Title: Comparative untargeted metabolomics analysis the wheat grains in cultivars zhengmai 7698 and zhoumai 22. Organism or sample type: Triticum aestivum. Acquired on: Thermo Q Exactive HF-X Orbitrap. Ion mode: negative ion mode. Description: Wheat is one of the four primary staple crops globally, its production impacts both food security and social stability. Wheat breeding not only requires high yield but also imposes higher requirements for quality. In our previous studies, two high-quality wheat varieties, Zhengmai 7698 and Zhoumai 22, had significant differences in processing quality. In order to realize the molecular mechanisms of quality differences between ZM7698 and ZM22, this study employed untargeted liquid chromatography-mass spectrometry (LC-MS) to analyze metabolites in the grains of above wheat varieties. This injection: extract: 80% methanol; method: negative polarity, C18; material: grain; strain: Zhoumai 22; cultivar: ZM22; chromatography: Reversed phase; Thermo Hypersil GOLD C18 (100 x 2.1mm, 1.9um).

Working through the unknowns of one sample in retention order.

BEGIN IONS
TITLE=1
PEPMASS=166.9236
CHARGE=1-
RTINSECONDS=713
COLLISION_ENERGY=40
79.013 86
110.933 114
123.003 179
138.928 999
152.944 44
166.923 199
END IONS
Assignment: Likely inorganic or metal-containing ion.

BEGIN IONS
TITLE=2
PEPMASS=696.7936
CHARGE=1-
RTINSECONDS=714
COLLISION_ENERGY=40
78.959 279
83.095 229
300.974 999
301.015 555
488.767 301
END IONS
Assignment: Likely inorganic or metal-containing ion.

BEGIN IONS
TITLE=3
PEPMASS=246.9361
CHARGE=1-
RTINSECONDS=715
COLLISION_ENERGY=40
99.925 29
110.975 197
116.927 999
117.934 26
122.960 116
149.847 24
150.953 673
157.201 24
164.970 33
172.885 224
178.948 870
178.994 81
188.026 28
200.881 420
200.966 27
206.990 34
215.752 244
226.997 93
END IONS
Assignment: Likely inorganic or metal-containing ion.

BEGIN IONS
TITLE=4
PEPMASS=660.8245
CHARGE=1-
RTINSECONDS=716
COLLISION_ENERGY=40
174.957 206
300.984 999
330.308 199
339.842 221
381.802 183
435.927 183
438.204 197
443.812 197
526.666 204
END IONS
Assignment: Likely inorganic or metal-containing ion.
